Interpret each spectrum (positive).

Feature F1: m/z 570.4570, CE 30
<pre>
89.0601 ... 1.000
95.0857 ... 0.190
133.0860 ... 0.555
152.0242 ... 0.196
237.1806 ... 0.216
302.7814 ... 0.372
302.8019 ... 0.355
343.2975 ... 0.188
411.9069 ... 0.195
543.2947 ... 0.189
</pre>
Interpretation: Formula: undetermined. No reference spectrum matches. RT 865 s.

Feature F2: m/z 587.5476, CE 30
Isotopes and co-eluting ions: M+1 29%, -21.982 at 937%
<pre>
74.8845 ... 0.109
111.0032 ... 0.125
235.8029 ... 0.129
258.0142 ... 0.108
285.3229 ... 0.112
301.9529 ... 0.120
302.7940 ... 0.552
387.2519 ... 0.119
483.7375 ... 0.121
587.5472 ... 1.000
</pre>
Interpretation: Ion formula C36H72N2NaO2+; adduct and structure open. Another ion of the same compound would help confirm this. Much of the strong signal is not assigned to this ion. RT 879 s.

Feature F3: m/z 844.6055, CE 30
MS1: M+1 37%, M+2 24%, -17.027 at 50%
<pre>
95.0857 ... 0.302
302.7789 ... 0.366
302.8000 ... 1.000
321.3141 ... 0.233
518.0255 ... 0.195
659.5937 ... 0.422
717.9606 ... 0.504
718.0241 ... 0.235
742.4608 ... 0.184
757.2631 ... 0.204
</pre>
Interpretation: Formula: undetermined. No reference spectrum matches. RT 867 s.

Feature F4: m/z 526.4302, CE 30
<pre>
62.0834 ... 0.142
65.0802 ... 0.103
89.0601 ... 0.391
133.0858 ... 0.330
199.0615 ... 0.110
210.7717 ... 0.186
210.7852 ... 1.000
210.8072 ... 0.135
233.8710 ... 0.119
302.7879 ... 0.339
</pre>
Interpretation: Formula: undetermined. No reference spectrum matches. RT 874 s.

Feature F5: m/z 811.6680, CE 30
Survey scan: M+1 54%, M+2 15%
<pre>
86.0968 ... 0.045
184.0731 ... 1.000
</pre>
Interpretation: Likely the lipid SM 42:3;O2 (C47H91N2O6P, [M+H]+). RT 867 s.
Peak assignments: m/z 86.0968 C5H12N+; m/z 184.0731 C5H15NO4P+

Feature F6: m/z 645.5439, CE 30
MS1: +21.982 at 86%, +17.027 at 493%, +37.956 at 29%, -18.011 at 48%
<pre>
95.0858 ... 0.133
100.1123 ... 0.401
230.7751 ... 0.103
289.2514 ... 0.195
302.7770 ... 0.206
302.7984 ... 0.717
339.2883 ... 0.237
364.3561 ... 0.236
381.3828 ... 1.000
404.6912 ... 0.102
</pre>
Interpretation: Formula: undetermined. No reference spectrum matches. RT 862 s.

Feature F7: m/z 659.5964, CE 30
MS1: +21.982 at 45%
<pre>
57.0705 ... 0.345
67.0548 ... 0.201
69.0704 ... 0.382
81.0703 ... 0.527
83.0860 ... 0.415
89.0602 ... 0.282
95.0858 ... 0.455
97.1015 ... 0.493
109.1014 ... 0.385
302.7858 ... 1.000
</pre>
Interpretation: Tentative composition C43H79O4+. RT 870 s.
Peak assignments: m/z 57.0705 C4H9+; m/z 67.0548 C5H7+; m/z 69.0704 C5H9+; m/z 81.0703 C6H9+; m/z 83.0860 C6H11+; m/z 95.0858 C7H11+; m/z 97.1015 C7H13+; m/z 109.1014 C8H13+

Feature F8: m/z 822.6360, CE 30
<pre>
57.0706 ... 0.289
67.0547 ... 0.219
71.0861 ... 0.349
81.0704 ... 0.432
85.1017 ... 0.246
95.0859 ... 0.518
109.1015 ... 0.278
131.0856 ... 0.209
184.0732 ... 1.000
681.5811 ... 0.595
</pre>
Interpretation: Formula: undetermined. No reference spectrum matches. The spectrum may be mixed. RT 863 s.

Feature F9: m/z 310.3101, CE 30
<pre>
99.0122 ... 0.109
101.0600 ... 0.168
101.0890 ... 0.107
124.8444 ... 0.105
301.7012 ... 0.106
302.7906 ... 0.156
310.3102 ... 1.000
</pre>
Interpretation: Ion formula C20H40NO+; adduct and structure open. May be an in-source fragment. RT 880 s.

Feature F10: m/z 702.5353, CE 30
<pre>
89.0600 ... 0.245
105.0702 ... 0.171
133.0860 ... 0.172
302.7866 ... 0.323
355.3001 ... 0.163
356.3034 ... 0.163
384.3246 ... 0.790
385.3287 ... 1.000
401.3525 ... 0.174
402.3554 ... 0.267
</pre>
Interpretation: Formula: undetermined. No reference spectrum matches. The spectrum may be mixed. RT 874 s.

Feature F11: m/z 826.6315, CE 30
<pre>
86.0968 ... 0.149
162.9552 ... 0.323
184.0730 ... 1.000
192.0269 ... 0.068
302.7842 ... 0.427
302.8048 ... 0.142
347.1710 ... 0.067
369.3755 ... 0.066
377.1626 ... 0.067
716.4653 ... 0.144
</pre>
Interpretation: Tentative composition C47H89NO8P+. The spectrum may be mixed. RT 864 s.
Peak assignments: m/z 86.0968 C5H12N+; m/z 184.0730 C5H15NO4P+; m/z 192.0269 C2H11NO7P+

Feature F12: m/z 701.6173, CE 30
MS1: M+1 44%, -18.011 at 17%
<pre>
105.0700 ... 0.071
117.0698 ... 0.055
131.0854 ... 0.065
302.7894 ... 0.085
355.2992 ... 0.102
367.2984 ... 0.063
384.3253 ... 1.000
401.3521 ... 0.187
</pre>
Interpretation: Tentative composition C44H81N2O4+. Class: Fatty Acyls. RT 869 s.
Candidates for C44H80N2O4 [M+H]+, with the chance of each: CCCCCCC(O)CCCCCCCCCCC(=O)NCc1cccc(CNC(=O)CCCCCCCCCCC(O)CCCCCC)c1: 50%; none of these: 50%
Peak assignments: m/z 105.0700 C8H9+; m/z 117.0698 C9H9+; m/z 131.0854 C10H11+

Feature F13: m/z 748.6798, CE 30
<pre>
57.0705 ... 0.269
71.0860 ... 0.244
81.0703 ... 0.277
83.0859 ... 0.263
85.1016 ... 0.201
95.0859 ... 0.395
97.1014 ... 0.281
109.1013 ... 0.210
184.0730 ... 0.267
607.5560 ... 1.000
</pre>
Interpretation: Tentative composition C47H90NO5+. The spectrum may be mixed. RT 872 s.
Peak assignments: m/z 57.0705 C4H9+; m/z 71.0860 C5H11+; m/z 81.0703 C6H9+; m/z 83.0859 C6H11+; m/z 85.1016 C6H13+; m/z 95.0859 C7H11+; m/z 97.1014 C7H13+; m/z 109.1013 C8H13+; m/z 184.0730 C9H12O4+•

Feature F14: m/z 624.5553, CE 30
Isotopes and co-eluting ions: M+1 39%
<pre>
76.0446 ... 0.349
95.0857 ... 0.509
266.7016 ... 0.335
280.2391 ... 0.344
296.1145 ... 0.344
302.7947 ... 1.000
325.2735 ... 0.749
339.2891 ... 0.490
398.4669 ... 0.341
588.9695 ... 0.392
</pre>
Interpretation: Tentative composition C38H74NO5+. Much of the strong signal is not assigned to this ion. RT 864 s.

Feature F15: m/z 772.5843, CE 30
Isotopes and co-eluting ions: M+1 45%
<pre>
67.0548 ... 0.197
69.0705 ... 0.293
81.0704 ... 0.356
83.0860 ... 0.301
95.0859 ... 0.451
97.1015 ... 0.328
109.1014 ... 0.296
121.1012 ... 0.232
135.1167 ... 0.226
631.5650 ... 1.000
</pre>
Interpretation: Ion formula C43H83NO8P+; adduct and structure open. Class: Glycerophospholipids. RT 862 s.
Peak assignments: m/z 67.0548 C5H7+; m/z 69.0705 C5H9+; m/z 81.0704 C6H9+; m/z 83.0860 C6H11+; m/z 95.0859 C7H11+; m/z 97.1015 C7H13+; m/z 109.1014 C8H13+; m/z 121.1012 C9H13+; m/z 135.1167 C10H15+

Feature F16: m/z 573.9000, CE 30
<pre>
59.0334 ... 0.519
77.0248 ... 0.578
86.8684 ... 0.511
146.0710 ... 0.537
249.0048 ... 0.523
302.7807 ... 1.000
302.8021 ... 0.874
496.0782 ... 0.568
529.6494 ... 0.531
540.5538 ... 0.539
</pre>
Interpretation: Reads as inorganic or metal-containing ion. RT 875 s.

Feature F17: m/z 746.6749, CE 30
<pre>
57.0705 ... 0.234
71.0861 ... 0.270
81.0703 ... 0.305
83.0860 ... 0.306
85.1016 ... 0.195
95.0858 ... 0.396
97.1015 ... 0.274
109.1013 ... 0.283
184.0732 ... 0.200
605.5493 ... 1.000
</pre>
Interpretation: Formula: undetermined. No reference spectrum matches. The spectrum may be mixed. RT 875 s.

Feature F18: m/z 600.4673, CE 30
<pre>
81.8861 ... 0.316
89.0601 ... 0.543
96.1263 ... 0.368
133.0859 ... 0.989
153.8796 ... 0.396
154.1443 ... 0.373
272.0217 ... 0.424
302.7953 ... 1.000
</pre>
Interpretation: Ion formula C30H66NO10+; adduct and structure open. Much of the strong signal is not assigned to this ion. RT 876 s.

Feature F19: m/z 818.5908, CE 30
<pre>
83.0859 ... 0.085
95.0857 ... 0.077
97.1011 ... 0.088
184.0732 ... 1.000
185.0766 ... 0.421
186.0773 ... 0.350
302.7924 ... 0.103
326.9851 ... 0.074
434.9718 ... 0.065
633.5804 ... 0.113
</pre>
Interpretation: Tentative composition C44H85NO10P+. The spectrum may be mixed. RT 864 s.
Peak assignments: m/z 83.0859 C6H11+; m/z 95.0857 C7H11+; m/z 97.1011 C7H13+; m/z 184.0732 C5H15NO4P+; m/z 186.0773 C8H12NO4+

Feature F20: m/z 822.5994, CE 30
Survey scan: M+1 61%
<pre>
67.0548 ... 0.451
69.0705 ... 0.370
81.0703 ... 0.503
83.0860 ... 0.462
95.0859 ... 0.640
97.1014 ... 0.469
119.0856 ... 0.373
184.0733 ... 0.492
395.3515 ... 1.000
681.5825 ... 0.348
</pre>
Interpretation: Tentative composition C47H85NO8P+. Class: Glycerophospholipids. RT 875 s.
Peak assignments: m/z 67.0548 C5H7+; m/z 69.0705 C5H9+; m/z 81.0703 C6H9+; m/z 83.0860 C6H11+; m/z 95.0859 C7H11+; m/z 97.1014 C7H13+; m/z 119.0856 C9H11+; m/z 184.0733 C5H15NO4P+; m/z 681.5825 C45H77O4+

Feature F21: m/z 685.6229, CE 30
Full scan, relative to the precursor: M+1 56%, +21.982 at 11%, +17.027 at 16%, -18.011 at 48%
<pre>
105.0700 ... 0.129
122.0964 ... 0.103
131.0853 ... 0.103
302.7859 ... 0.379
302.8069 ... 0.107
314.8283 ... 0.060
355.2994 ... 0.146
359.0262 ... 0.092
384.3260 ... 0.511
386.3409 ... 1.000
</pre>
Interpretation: Formula: undetermined. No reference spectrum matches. RT 865 s.

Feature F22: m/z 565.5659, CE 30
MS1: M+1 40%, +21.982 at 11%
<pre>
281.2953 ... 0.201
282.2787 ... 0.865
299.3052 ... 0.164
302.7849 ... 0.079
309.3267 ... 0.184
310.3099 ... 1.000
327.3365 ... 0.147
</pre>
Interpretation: Ion formula C36H73N2O2+; adduct and structure open. RT 877 s.

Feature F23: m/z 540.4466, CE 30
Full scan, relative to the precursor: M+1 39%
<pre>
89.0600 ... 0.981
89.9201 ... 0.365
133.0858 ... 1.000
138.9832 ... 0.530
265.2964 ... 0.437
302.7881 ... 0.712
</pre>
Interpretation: Tentative composition C28H62NO8+. Much of the strong signal is not assigned to this ion. RT 880 s.

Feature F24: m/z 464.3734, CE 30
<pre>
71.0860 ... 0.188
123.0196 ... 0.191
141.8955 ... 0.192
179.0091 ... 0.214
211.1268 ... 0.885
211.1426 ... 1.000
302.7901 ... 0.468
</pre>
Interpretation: Formula: undetermined. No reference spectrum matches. RT 879 s.

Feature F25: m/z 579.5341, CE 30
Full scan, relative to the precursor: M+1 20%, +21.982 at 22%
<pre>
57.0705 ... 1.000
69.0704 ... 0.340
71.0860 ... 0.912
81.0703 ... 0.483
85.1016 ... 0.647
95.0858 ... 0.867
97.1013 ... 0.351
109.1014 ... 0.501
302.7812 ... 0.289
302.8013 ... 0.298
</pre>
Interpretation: Likely formula C37H72O5 ([M+H-H2O]+, ion C37H71O4+). Class: Glycerolipids. RT 861 s.
Peak assignments: m/z 57.0705 C4H9+; m/z 69.0704 C5H9+; m/z 71.0860 C5H11+; m/z 81.0703 C6H9+; m/z 85.1016 C6H13+; m/z 95.0858 C7H11+; m/z 97.1013 C7H13+; m/z 109.1014 C8H13+

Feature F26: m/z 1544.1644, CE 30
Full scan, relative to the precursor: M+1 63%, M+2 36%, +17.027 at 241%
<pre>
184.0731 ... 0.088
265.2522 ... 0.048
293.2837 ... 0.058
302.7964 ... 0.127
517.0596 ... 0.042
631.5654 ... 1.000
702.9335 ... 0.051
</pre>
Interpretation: Tentative composition C86H165N2O16P2+. Another ion of the same compound would help confirm this. Much of the strong signal is not assigned to this ion. RT 863 s.

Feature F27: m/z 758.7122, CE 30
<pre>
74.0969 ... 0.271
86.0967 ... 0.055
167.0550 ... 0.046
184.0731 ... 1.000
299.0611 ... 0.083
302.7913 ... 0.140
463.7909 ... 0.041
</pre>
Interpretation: Formula: undetermined. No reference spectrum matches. The spectrum may be mixed. RT 872 s.

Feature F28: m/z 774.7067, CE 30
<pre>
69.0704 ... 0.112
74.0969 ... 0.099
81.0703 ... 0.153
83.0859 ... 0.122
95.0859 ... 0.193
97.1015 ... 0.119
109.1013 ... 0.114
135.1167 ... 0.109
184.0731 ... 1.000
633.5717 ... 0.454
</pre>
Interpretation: Formula: undetermined. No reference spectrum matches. The spectrum may be mixed. RT 865 s.

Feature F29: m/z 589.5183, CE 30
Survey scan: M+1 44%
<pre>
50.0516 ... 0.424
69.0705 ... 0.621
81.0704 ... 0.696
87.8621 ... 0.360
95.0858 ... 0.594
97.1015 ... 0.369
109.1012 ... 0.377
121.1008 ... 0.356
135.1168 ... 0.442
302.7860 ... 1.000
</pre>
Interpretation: Tentative composition C38H69O4+. RT 865 s.

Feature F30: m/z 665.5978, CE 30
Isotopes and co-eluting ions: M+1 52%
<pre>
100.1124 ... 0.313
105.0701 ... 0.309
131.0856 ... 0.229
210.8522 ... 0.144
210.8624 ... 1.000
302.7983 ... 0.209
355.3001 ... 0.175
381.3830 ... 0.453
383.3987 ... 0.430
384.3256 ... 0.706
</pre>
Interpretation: Formula: undetermined. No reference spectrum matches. RT 876 s.

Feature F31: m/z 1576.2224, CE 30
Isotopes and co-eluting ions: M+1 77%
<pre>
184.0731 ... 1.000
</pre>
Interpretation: Likely the lipid PC 36:1 (C44H86NO8P, [2M+H]+). Another ion of the same compound would help confirm this. RT 868 s.
Peak assignments: m/z 184.0731 C5H15NO4P+

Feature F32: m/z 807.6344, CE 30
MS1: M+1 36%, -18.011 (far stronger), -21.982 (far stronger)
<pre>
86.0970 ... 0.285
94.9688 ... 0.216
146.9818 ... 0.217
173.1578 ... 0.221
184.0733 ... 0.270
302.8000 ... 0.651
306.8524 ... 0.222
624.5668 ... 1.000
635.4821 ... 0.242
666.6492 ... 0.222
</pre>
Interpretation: Ion formula C45H89N2NaO6P+; adduct and structure open. Another ion of the same compound would help confirm this. RT 878 s.

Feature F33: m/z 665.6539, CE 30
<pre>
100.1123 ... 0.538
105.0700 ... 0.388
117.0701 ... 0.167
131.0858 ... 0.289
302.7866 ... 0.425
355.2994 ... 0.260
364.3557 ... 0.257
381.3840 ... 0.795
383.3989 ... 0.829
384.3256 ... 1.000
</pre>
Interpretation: Tentative composition C42H85N2O3+. The spectrum may be mixed. RT 863 s.

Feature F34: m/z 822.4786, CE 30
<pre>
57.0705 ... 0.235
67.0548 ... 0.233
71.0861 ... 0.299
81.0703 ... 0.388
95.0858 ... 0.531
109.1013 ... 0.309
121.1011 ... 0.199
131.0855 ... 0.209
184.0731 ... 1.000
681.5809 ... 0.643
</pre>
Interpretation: Formula: undetermined. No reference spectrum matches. The spectrum may be mixed. RT 863 s.

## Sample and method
Acquired on: Thermo Q Exactive HF-X Orbitrap
Method: data-dependent MS2, positive mode
Run type: pooled QC
Run details: material: Hep3B Cells; chromatography: Reversed phase; Thermo Accucore C30 (150 x 2.1mm,2.6um)
Data set: Hep3B PNPLA3 wild type and PNPLA3(I148M) lipidomics
